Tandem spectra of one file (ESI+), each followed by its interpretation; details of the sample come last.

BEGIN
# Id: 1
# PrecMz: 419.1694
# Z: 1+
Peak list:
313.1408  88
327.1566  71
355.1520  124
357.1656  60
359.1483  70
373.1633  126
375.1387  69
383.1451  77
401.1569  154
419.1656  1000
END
Neutral losses: H2O to 401.1569, CH2O2 to 373.1633, CH2O2 + H2O to 355.1520. Formula: undetermined. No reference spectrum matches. tR 292 s.

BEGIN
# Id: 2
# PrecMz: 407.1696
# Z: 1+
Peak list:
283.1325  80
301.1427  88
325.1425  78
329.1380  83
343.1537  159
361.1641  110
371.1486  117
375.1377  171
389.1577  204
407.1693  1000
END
Ion C21H27O8+, likely [M+H]+ of C21H26O8; structure open. tR 293 s.
Fragment ions: 283.1325: C18H19O3+; 301.1427: C18H21O4+; 325.1425: C20H21O4+ loss of CH6O4; 329.1380: C19H21O5+ loss of C2H6O3; 343.1537: C20H23O5+ loss of CH2O2 + H2O; 361.1641: C20H25O6+ loss of CH2O2; 389.1577: C21H25O7+ loss of H2O; 407.1693: precursor

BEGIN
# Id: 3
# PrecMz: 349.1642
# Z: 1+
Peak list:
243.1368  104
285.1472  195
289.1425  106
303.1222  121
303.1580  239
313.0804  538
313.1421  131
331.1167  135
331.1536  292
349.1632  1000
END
Ion C19H25O6+, likely [M+H]+ of C19H24O6; structure open. tR 295 s.
Fragment ions: 243.1368: C16H19O2+; 285.1472: C18H21O3+ loss of CH2O2 + H2O; 289.1425: C17H21O4+ loss of C2H4O2; 303.1222: C17H19O5+ loss of C2H6O; 303.1580: C18H23O4+ loss of CH2O2; 313.1421: C19H21O4+ loss of 2 H2O; 331.1536: C19H23O5+ loss of H2O; 349.1632: precursor

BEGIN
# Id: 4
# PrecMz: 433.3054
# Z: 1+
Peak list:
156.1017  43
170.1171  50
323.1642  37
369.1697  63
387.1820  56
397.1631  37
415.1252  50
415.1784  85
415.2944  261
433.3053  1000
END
Ion formula probably C25H41N2O4+. This scan alone may not settle the call. tR 298 s.

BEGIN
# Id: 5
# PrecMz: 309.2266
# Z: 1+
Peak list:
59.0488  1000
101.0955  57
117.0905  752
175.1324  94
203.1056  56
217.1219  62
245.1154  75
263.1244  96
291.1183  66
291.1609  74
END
Ion C15H33O6+, likely [M+H]+ of C15H32O6; structure open. This scan alone may not settle the call. tR 299 s.
Structure candidates for C15H32O6 [M+H]+, most likely first: PPG (5), CC(O)COC(C)COC(C)COC(C)COC(C)CO 0.30; CC(O)COC(C)COCC(C)OCC(C)OCC(C)O 0.19; CC(O)COCC(C)OC(C)COCC(C)OC(C)CO 0.04; not listed 0.47
Fragment ions: 59.0488: C3H7O+; 101.0955: C6H13O+; 117.0905: C6H13O2+; 175.1324: C9H19O3+

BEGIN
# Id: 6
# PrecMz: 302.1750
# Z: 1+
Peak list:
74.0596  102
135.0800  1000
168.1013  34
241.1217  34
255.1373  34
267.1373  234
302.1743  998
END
Tentatively 4-[2-[4-(3-amino-2-hydroxypropoxy)phenyl]propan-2-yl]phenol, CC(C)(c1ccc(O)cc1)c1ccc(OCC(O)CN)cc1 (C18H23NO3, [M+H]+). Class: Benzene and substituted derivatives. tR 299 s.
Structure candidates, most likely first: 4-[2-[4-(3-amino-2-hydroxypropoxy)phenyl]propan-2-yl]phenol, CC(C)(c1ccc(O)cc1)c1ccc(OCC(O)CN)cc1 as [M+H]+ 0.61; 4-[2-[4-(oxiran-2-ylmethoxy)phenyl]propan-2-yl]phenol, CC(C)(c1ccc(O)cc1)c1ccc(OCC2CO2)cc1 as [M+NH4]+ 0.03; not listed 0.36
Fragment ions: 74.0596: C3H8NO+; 135.0800: C9H11O+; 267.1373: C18H19O2+ loss of H2O + NH3; 302.1743: precursor

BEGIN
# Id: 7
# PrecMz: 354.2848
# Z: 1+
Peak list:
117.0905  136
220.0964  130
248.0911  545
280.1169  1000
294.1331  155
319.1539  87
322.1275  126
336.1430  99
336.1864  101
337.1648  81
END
Ion formula C17H40NO6+; adduct and structure open. This scan alone may not settle the call. Some main peaks are unassigned, so the spectrum may be mixed. tR 300 s.

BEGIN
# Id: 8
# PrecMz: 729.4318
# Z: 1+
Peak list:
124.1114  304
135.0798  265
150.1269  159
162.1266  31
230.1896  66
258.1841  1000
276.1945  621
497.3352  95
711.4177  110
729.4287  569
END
Neutral losses: H2O to 711.4177. Candidate ion formulas, none certain: C40H61N2O10+, score 0.66. If right, neutral C40H60N2O10, [M+H]+. Assuming C40H61N2O10+: peaks explained: 711.4177 C40H59N2O9+, 497.3352 C30H45N2O4+, 276.1945 C17H26NO2+, 258.1841 C17H24NO+, 230.1896 C16H24N+, 150.1269 C10H16N+, 135.0798 C9H11O+, 124.1114 C8H14N+. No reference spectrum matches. tR 303 s.

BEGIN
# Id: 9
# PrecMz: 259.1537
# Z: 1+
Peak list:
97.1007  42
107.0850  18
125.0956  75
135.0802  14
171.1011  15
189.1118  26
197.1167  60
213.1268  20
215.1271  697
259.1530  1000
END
Ion C13H23O5+, likely [M+H]+ of C13H22O5; structure open. tR 304 s.
Structure candidates, most likely first: 1,4,7-trioxacyclohexadecane-8,16-dione, O=C1CCCCCCCC(=O)OCCOCCO1 as [M+H]+ 0.54; 9-[2-(2-hydroxyethoxy)ethoxy]-9-oxononanoic acid, O=C(O)CCCCCCCC(=O)OCCOCCO as [M+H-H2O]+ 0.05; bis(2-hydroxyethyl) nonanedioate, O=C(CCCCCCCC(=O)OCCO)OCCO as [M+H-H2O]+ 0.04; not listed 0.37
Fragment ions: 97.1007: C7H13+; 125.0956: C8H13O+; 197.1167: C11H17O3+ loss of C2H6O2; 215.1271: C11H19O4+ loss of C2H4O; 259.1530: precursor

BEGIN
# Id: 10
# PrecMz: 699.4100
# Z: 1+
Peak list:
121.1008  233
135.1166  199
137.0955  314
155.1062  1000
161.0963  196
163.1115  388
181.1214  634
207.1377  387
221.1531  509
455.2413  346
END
Ion formula probably C40H59O10+. tR 305 s.
Fragment ions: 121.1008: C9H13+; 135.1166: C10H15+; 137.0955: C9H13O+; 155.1062: C9H15O2+; 161.0963: C11H13O+; 163.1115: C11H15O+; 181.1214: C11H17O2+; 207.1377: C13H19O2+; 221.1531: C14H21O2+; 455.2413: C27H35O6+

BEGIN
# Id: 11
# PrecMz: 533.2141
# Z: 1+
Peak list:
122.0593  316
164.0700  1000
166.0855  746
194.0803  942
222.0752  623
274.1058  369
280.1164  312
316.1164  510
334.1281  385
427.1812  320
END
Ion C26H33N2O10+, likely [M+H]+ of C26H32N2O10; structure open. Class: Carboxylic acids and derivatives. tR 306 s.
Structure candidates for C26H32N2O10 [M+H]+, most likely first: COC(=O)CN(CC(=O)OC)c1ccccc1OCCOc1ccccc1N(CC(=O)OC)CC(=O)OC 0.41; not listed 0.59
Fragment ions: 122.0593: C7H8NO+; 164.0700: C9H10NO2+; 166.0855: C9H12NO2+; 194.0803: C10H12NO3+; 222.0752: C11H12NO4+; 274.1058: C15H16NO4+; 280.1164: C14H18NO5+; 316.1164: C17H18NO5+; 334.1281: C17H20NO6+; 427.1812: C20H29NO9+•

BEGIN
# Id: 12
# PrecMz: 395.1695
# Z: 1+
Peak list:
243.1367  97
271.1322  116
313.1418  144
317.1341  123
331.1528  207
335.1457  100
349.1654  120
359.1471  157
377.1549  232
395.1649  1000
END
Neutral losses: 2 H2O to 359.1471, CH2O2 + H2O to 331.1528. Formula: undetermined. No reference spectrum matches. tR 307 s.

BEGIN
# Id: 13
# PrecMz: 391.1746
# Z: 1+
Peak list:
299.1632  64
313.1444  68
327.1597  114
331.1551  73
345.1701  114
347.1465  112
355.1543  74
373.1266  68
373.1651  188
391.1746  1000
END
Ion formula C21H27O7+; adduct and structure open. This scan alone may not settle the call. tR 309 s.

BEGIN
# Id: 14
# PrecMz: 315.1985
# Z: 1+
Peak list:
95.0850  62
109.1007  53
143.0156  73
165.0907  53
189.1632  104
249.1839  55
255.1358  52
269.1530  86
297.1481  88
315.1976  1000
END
Fragments with one fitting formula: 109.1007 C8H13+, 95.0850 C7H11+. Formula: undetermined. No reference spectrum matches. tR 310 s.

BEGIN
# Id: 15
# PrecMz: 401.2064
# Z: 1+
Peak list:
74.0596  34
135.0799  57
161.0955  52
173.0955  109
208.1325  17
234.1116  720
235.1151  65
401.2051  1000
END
Ion C22H29N2O5+, likely [M+H]+ of C22H28N2O5; structure open. tR 312 s.
Structure candidates for C22H28N2O5 [M+H]+, most likely first: CC(Cc1ccc(OCC2CNC(=O)O2)cc1)NCC(O)COc1ccccc1 (in silico) 0.20; not listed 0.80
Fragment ions: 74.0596: C3H8NO+; 135.0799: C9H11O+; 161.0955: C11H13O+; 173.0955: C12H13O+; 234.1116: C13H16NO3+; 401.2051: precursor

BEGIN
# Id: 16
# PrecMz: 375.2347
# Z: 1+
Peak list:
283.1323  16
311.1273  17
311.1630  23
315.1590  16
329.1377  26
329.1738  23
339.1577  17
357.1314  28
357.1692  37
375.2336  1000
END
Ion formula C17H36NaO7+; adduct and structure open. Another ion of the same compound would help confirm this. tR 312 s.

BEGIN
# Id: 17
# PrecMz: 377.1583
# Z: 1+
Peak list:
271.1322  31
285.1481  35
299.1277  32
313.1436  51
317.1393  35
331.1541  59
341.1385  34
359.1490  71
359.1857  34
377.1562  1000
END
Ion C20H25O7+, likely [M+H]+ of C20H24O7; structure open. tR 313 s.

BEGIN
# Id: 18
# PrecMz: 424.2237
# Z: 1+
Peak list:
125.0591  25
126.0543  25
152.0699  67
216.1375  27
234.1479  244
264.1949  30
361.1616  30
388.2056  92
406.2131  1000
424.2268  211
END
Ion C23H35ClNO4+, likely [M+H]+ of C23H34ClNO4; structure open. tR 315 s.
Fragment ions: 152.0699: C8H10NO2+; 234.1479: C14H20NO2+; 406.2131: C23H33ClNO3+ loss of H2O; 424.2268: precursor

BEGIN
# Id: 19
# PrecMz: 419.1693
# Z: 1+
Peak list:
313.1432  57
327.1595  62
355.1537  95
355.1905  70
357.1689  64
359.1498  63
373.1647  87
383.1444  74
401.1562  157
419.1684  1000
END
Ion formula C22H27O8+; adduct and structure open. This scan alone may not settle the call. tR 316 s.

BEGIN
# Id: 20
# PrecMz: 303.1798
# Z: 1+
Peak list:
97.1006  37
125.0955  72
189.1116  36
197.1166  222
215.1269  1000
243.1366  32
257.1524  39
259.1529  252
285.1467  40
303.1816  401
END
Ion C15H27O6+, likely [M+H]+ of C15H26O6; structure open. tR 317 s.
Structure candidates for C15H26O6 [M+H]+, most likely first: O=C1CCCCCCCC(=O)OCCOCCOCCO1 (in silico) 0.17; not listed 0.83
Fragment ions: 125.0955: C8H13O+; 197.1166: C11H17O3+; 215.1269: C11H19O4+ loss of C4H8O2; 259.1529: C13H23O5+ loss of C2H4O; 303.1816: precursor

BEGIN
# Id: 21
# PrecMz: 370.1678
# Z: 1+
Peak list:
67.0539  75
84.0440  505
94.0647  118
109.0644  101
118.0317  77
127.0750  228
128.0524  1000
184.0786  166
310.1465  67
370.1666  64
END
Ion C18H28NO5S+, likely [M+H]+ of C18H27NO5S; structure open. tR 317 s.
Fragment ions: 67.0539: C5H7+; 84.0440: C4H6NO+; 94.0647: C6H8N+; 109.0644: C7H9O+; 118.0317: C4H8NOS+; 127.0750: C7H11O2+; 128.0524: C6H10NS+; 184.0786: C9H14NOS+; 310.1465: C16H24NO3S+ loss of C2H4O2; 370.1666: precursor

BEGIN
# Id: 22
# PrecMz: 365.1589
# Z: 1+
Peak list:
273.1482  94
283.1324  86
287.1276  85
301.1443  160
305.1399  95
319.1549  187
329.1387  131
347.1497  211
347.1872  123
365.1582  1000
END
Ion C19H25O7+, likely [M+H]+ of C19H24O7; structure open. tR 320 s.

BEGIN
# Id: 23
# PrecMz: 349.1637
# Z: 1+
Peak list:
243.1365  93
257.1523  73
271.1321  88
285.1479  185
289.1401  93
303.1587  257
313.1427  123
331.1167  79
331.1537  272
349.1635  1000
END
Ion C19H25O6+, likely [M+H]+ of C19H24O6; structure open. tR 321 s.
Fragment ions: 243.1365: C16H19O2+; 257.1523: C17H21O2+ loss of C2H4O4; 271.1321: C17H19O3+ loss of C2H6O3; 285.1479: C18H21O3+ loss of CH2O2 + H2O; 303.1587: C18H23O4+ loss of CH2O2; 313.1427: C19H21O4+ loss of 2 H2O; 349.1635: precursor

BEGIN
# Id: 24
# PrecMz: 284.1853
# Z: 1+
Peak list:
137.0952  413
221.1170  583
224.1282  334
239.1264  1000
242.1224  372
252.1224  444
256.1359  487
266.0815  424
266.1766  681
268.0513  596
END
Ion formula C15H26NO4+; adduct and structure open. tR 325 s.

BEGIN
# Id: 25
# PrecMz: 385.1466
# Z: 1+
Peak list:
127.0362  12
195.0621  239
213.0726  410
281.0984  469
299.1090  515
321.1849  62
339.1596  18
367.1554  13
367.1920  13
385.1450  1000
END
[M+Na]+ of C16H26O9, probably CC(O)CC(=O)OC(C)CC(=O)OC(C)CC(=O)OC(C)CC(=O)O. Class: Carboxylic acids and derivatives. tR 326 s.
Structure candidates for C16H26O9 [M+Na]+, most likely first: CC(O)CC(=O)OC(C)CC(=O)OC(C)CC(=O)OC(C)CC(=O)O 0.78; not listed 0.22
Fragment ions: 195.0621: C8H12NaO4+; 213.0726: C8H14NaO5+; 281.0984: C12H18NaO6+; 299.1090: C12H20NaO7+ loss of C4H6O2; 385.1450: precursor

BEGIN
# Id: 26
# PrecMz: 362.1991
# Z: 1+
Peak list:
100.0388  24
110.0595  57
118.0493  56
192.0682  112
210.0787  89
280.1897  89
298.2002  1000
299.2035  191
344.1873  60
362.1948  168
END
Ion formula probably C17H32NO5S+. This scan alone may not settle the call. tR 328 s.
Fragment ions: 110.0595: C6H8NO+; 118.0493: C4H8NO3+; 192.0682: C7H14NO3S+; 210.0787: C7H16NO4S+; 280.1897: C16H26NO3+ loss of CH6O2S; 298.2002: C16H28NO4+ loss of CH4OS; 344.1873: C17H30NO4S+ loss of H2O; 362.1948: precursor

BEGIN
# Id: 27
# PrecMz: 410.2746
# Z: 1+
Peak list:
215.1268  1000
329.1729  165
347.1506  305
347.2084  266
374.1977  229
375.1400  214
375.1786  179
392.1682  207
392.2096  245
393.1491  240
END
Ion formula probably C19H40NO8+. This scan alone may not settle the call. tR 328 s.

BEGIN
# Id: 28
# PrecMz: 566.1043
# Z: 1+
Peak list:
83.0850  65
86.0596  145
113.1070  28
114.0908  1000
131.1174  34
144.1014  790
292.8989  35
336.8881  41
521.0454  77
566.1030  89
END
Fragments with one fitting formula: 144.1014 C7H14NO2+, 114.0908 C6H12NO+, 86.0596 C4H8NO+, 83.0850 C6H11+. Formula: undetermined. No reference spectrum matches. tR 329 s.

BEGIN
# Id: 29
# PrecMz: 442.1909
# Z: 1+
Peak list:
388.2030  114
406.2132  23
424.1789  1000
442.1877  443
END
Neutral losses: H2O to 424.1789. Candidate ion formulas, none certain: C23H34Cl2NO3+, score 0.19. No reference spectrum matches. tR 329 s.

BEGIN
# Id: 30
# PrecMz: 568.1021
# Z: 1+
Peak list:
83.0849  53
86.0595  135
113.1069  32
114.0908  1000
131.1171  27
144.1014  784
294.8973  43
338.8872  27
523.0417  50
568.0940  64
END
Fragments with one fitting formula: 144.1014 C7H14NO2+, 114.0908 C6H12NO+, 86.0595 C4H8NO+, 83.0849 C6H11+. Candidate ion formulas, none certain: C15H27N3O18P+, score 0.09. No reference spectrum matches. tR 330 s.

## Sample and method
Source given for the study: environmental samples
Acquired on: LTQ Orbitrap Elite
Extract: PPL solid-phase extraction
Method: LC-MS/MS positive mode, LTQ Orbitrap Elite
Material: seawater or river water
Latitude and longitude as deposited: 32.58 N, 117.13 W
Setting: surf zone
Site: Imperial Beach
Data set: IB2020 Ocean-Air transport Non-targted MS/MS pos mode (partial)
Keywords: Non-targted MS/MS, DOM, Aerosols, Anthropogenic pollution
